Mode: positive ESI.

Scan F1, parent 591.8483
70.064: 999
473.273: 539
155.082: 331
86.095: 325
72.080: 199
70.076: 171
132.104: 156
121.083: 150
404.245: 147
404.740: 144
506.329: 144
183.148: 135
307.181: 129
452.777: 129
Fragments with one fitting formula: 155.082 C7H11N2O2+, 72.080 C4H10N+. Formula: undetermined. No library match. Retention 721 s.

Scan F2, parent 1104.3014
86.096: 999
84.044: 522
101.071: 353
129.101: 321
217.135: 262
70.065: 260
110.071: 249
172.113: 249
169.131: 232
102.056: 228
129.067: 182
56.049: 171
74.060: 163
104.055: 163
Fragments with one fitting formula: 110.071 C5H8N3+, 101.071 C4H9N2O+, 86.096 C5H12N+, 84.044 C4H6NO+, 70.065 C4H8N+. Often a marker: 110.071 (histidine immonium), 86.096 (leucine or isoleucine immonium), 84.044 (glutamate or glutamine fragment); isomers are possible. Formula: undetermined. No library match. Retention 722 s.

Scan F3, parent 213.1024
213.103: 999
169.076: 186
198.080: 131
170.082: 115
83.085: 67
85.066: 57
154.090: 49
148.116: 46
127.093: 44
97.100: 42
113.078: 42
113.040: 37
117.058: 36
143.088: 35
C13H13N2O+; most likely C13H12N2O as [M+H]+. No structure assigned. Retention 723 s.

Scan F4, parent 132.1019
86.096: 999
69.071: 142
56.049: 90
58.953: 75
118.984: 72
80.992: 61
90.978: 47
Precursor loses CH2O2 to 86.096. C6H14NO2+; most likely C6H13NO2 as [M+H]+. No structure assigned. This scan alone may not settle the call. Retention 723 s.
Structure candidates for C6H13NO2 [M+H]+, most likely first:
Isoleucine, CCC(C)C(N)C(=O)O (0.26)
Leucine, CC(C)CC(N)C(=O)O (0.07)
Norleucine, CCCCC(N)C(=O)O (0.06)
none of these (0.61)

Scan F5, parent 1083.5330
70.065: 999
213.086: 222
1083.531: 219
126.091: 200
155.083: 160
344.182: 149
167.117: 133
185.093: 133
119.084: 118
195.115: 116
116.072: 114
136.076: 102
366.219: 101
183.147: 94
Fragments with one fitting formula: 136.076 C8H10NO+, 70.065 C4H8N+. Often a marker: 70.065 (proline immonium); isomers are possible. Formula: undetermined. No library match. Retention 723 s.

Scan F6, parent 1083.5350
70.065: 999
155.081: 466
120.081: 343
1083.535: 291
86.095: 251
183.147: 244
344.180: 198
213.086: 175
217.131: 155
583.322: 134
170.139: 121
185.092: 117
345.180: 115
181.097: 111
Fragments with one fitting formula: 120.081 C8H10N+, 70.065 C4H8N+. Often a marker: 120.081 (phenylalanine immonium), 70.065 (proline immonium); isomers are possible. Formula: undetermined. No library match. Retention 723 s.

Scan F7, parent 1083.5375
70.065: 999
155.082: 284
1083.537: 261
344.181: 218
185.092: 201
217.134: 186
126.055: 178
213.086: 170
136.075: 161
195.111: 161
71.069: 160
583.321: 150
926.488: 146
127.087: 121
Best ion formula, uncertain: C52H71N14O12+. Retention 724 s.

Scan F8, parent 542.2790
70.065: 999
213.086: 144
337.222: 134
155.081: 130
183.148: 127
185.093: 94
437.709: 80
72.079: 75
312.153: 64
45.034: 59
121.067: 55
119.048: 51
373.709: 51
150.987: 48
Fragments with one fitting formula: 70.065 C4H8N+, 45.034 C2H5O+. Often a marker: 70.065 (proline immonium); isomers are possible. Formula: undetermined. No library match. Retention 725 s.

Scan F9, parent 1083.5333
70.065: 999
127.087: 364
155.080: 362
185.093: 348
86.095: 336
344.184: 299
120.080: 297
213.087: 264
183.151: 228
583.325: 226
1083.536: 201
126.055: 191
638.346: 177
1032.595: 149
Fragments with one fitting formula: 127.087 C6H11N2O+, 126.055 C6H8NO2+, 120.080 C8H10N+, 70.065 C4H8N+. Often a marker: 120.080 (phenylalanine immonium), 70.065 (proline immonium); isomers are possible. Formula: undetermined. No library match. Retention 726 s.

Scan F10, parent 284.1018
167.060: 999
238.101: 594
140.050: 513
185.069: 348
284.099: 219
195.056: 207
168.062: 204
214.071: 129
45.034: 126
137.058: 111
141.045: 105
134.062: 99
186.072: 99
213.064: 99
C15H14N3O3+; most likely C15H13N3O3 as [M+H]+. No structure assigned. This scan alone may not settle the call. Retention 727 s.
Structure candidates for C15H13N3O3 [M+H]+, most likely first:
2-(9H-pyrido[3,4-b]indole-3-carbonylamino)propanoic acid, CC(NC(=O)c1cc2c(cn1)[nH]c1ccccc12)C(=O)O (0.39)
none of these (0.61)

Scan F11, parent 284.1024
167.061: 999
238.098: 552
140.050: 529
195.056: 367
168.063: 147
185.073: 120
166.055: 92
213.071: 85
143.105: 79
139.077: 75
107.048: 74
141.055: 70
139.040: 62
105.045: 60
[M+H]+ of C15H13N3O3; best candidate, uncertain: 2-(9H-pyrido[3,4-b]indole-3-carbonylamino)propanoic acid, CC(NC(=O)c1cc2c(cn1)[nH]c1ccccc12)C(=O)O. Retention 727 s.
Structure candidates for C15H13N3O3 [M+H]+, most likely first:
2-(9H-pyrido[3,4-b]indole-3-carbonylamino)propanoic acid, CC(NC(=O)c1cc2c(cn1)[nH]c1ccccc12)C(=O)O (0.61)
CC(NC(=O)c1nccc2c1[nH]c1ccccc12)C(=O)O (in silico) (0.05)
none of these (0.34)

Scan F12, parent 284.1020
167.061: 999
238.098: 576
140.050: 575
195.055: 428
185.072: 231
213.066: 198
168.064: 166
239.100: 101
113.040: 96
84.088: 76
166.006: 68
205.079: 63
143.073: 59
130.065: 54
[M+H]+ of C15H13N3O3; best candidate, uncertain: 2-(9H-pyrido[3,4-b]indole-3-carbonylamino)propanoic acid, CC(NC(=O)c1cc2c(cn1)[nH]c1ccccc12)C(=O)O. Retention 728 s.
Structure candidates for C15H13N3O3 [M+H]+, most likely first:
2-(9H-pyrido[3,4-b]indole-3-carbonylamino)propanoic acid, CC(NC(=O)c1cc2c(cn1)[nH]c1ccccc12)C(=O)O (0.62)
CC(NC(=O)c1nccc2c1[nH]c1ccccc12)C(=O)O (in silico) (0.05)
none of these (0.33)

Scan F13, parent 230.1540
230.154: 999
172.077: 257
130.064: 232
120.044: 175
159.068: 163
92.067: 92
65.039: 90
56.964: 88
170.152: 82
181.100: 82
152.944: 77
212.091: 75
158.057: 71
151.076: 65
C15H20NO+; most likely C15H19NO as [M+H]+. No structure assigned. Retention 728 s.

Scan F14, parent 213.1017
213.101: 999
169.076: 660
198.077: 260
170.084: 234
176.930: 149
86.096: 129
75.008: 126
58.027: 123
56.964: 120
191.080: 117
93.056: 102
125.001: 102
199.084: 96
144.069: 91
Composition C13H13N2O+; not identified further. This scan alone may not settle the call. Retention 730 s.

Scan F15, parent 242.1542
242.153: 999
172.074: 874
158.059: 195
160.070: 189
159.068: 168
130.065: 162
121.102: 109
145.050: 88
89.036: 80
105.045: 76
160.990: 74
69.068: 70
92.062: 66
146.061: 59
Composition C16H20NO+; not identified further. This scan alone may not settle the call. Retention 730 s.

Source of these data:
Organism or sample type: Pseudomonas aeruginosa
MS platform: timsTOF Pro
Study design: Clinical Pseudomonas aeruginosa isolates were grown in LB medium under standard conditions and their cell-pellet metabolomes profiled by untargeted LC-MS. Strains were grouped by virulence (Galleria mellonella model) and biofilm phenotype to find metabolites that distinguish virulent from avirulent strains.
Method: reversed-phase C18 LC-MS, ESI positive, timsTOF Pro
Medium: LB medium
Strain: isolate ESP083
Extract: methanol
Time: grown to OD600 about 2
Material: bacterial cell pellet
Project: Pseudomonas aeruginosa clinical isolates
Keywords: Pseudomonas aeruginosa
